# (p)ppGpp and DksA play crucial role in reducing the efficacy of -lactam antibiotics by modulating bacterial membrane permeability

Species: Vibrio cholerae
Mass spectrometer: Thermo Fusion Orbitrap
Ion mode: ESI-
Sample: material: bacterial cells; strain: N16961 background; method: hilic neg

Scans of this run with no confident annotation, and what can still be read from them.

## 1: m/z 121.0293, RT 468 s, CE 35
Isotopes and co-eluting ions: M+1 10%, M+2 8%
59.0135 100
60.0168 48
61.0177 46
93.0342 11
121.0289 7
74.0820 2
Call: C7H5O2-; most likely C7H6O2 as [M-H]-. No structure assigned.

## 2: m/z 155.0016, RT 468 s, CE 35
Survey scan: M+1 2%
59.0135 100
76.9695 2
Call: Tentative composition C3H7O5S-. This spectrum alone may not be enough to confirm it. (p = 0.84).
Assigned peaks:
- 59.0135 C2H3O2- loss of CH4O3S
Possible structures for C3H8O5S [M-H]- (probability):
- LLQ, O=S(=O)(O)CC(O)CO 0.45
- 2,2-dihydroxypropane-1-sulfonic acid, CC(O)(O)CS(=O)(=O)O 0.03
- other 0.52

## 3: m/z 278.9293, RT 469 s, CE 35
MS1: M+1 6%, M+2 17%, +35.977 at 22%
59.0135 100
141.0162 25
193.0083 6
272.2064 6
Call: Probably not a sample metabolite as such: salt cluster ion, C4H6O8ClNaK-. A better scan would help confirm this. (p = 0.95)

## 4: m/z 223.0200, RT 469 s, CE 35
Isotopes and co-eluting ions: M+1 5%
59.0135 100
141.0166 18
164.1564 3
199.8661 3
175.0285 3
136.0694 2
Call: Probably not a sample metabolite as such: salt cluster ion, C6H9O6Na2-. A better scan would help confirm this. (p = 0.95)

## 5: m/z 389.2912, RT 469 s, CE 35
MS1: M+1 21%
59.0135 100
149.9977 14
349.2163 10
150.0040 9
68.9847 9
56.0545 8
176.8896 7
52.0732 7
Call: Tentative composition C21H41O6-. (p = 0.72).
Assigned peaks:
- 59.0135 C2H3O2-

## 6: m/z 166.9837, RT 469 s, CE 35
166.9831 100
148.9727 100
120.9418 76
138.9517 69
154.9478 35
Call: Likely inorganic or metal-containing ion. (p = 0.80)

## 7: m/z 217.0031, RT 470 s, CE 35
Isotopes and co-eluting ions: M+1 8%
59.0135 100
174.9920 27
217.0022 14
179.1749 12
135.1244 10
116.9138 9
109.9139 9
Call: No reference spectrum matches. Formula candidates: C4H11O6P2- (score 0.20, explains 55%); C5H5N4O4S- (score 0.08, explains 55%). Precursor loses C2H2O to 174.9920.

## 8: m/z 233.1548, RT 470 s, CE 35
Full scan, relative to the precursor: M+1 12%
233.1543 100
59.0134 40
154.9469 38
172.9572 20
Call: The ion is C15H21O2-. A better scan would help confirm this.

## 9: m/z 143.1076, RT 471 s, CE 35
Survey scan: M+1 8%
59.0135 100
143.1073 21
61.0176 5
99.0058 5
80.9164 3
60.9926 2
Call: C8H15O2-; most likely C8H16O2 as [M-H]-. No structure assigned. A better scan would help confirm this. (p = 0.74).
Assigned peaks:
- 143.1073 precursor
- 59.0135 C2H3O2- loss of C6H12
Possible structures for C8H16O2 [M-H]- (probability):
- octanoate, CCCCCCCC(=O)O 0.27
- Hexyl acetate, CCCCCCOC(C)=O 0.03
- other 0.70

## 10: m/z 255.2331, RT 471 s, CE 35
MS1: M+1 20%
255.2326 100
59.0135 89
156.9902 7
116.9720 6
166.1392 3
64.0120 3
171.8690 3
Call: C16H31O2-; most likely C16H32O2 as [M-H]-. No structure assigned. (p = 0.79).
Assigned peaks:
- 255.2326 precursor
- 59.0135 C2H3O2- loss of C14H28
Possible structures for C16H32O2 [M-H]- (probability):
- Palmitic acid, CCCCCCCCCCCCCCCC(=O)O 0.35
- Tetradecyl acetate, CCCCCCCCCCCCCCOC(C)=O 0.11
- other 0.54

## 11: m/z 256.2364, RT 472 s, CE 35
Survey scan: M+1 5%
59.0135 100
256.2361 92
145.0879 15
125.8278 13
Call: C16H31O2-; most likely C16H32O2 as [M-H]-. No structure assigned. The selected precursor is its M+1 isotope peak. (p = 0.74)

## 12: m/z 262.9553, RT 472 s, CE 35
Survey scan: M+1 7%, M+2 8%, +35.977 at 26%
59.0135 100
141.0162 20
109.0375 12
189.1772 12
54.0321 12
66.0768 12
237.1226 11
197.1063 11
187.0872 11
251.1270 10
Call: Probably not a sample metabolite as such: salt cluster ion, C4H4O6ClF3Na-. A better scan would help confirm this. (p = 0.94)

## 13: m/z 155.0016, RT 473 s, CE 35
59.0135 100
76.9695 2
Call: Tentative composition C3H7O5S-. This spectrum alone may not be enough to confirm it. (p = 0.84).
Assigned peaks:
- 59.0135 C2H3O2- loss of CH4O3S
Possible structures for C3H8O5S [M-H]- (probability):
- LLQ, O=S(=O)(O)CC(O)CO 0.45
- 2,2-dihydroxypropane-1-sulfonic acid, CC(O)(O)CS(=O)(=O)O 0.03
- other 0.52

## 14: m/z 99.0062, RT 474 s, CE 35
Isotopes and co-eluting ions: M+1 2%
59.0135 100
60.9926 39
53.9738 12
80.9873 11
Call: Probably not a sample metabolite as such: salt cluster ion, C2H4O3Na-. A better scan would help confirm this. (p = 0.95)

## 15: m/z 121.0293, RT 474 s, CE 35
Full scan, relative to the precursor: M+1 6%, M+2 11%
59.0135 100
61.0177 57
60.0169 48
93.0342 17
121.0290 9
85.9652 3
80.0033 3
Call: C7H5O2-; most likely C7H6O2 as [M-H]-. No structure assigned.

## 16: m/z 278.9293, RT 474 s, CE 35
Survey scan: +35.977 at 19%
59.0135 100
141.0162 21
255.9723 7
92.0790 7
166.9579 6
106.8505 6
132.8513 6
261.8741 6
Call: Probably not a sample metabolite as such: salt cluster ion, C4H6O8ClNaK-. A better scan would help confirm this. (p = 0.95)

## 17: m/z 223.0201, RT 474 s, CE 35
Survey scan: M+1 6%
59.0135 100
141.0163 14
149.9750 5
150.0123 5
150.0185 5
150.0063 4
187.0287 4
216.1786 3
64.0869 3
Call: Probably not a sample metabolite as such: salt cluster ion, C6H9O6Na2-. (p = 0.97)

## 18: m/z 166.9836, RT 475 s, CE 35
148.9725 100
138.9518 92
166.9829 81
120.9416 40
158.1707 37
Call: Likely inorganic or metal-containing ion. (p = 0.65)

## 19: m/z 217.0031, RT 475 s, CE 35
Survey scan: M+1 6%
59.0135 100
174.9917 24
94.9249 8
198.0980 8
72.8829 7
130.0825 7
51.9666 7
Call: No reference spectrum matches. Formula: undetermined. Precursor loses C2H2O to 174.9917.

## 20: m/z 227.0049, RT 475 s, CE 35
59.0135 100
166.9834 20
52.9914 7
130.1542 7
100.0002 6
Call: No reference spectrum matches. Formula candidates: C6H11O5S2- (score 0.17, explains 65%). The spectrum may be mixed.

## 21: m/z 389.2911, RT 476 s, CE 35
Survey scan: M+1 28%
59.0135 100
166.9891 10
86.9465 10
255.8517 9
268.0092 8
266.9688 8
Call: Tentative composition C21H41O6-. (p = 0.65).
Assigned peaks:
- 59.0135 C2H3O2-

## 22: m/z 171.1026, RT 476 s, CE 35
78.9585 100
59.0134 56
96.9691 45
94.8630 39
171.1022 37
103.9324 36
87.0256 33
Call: Tentative composition C9H15O3-. Some main peaks are unassigned, so the spectrum may be mixed. The spectrum may be mixed.

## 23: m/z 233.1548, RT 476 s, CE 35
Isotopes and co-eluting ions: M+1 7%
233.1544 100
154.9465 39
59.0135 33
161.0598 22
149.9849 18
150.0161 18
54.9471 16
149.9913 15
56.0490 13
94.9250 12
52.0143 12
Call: Tentative composition C15H21O2-.

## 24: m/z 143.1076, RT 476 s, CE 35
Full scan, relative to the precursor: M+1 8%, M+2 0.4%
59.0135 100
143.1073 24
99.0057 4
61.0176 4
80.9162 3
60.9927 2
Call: C8H15O2-; most likely C8H16O2 as [M-H]-. No structure assigned. (p = 0.85).
Assigned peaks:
- 143.1073 precursor
- 59.0135 C2H3O2- loss of C6H12
Possible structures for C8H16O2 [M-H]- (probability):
- octanoate, CCCCCCCC(=O)O 0.27
- Hexyl acetate, CCCCCCOC(C)=O 0.06
- other 0.67

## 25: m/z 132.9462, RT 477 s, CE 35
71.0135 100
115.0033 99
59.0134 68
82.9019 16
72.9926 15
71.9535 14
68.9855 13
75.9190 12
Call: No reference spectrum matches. Formula: undetermined. The spectrum may be mixed.

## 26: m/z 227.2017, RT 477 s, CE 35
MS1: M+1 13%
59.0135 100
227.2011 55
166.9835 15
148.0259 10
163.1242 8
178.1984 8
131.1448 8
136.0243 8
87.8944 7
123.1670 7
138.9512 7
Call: C14H27O2-; most likely C14H28O2 as [M-H]-. No structure assigned. A better scan would help confirm this. (p = 0.73).
Assigned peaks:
- 227.2011 precursor
- 59.0135 C2H3O2- loss of C12H24
Possible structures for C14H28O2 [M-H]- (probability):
- Dodecyl acetate, CCCCCCCCCCCCOC(C)=O 0.22
- other 0.78

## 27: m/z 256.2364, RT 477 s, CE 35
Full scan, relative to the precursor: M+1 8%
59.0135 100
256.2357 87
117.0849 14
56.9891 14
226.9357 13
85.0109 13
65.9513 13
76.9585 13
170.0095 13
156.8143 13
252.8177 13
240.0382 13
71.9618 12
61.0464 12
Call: The ion is C16H31O2-. The selected precursor is its M+1 isotope peak.

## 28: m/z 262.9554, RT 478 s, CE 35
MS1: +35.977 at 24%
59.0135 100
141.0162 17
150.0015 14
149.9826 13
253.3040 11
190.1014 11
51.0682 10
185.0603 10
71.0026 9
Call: Probably not a sample metabolite as such: salt cluster ion, C4H6O8ClNa2-. (p = 0.97)

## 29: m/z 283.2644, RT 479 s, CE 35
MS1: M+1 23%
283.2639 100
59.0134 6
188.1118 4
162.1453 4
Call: C18H35O2-; most likely C18H36O2 as [M-H]-. No structure assigned.
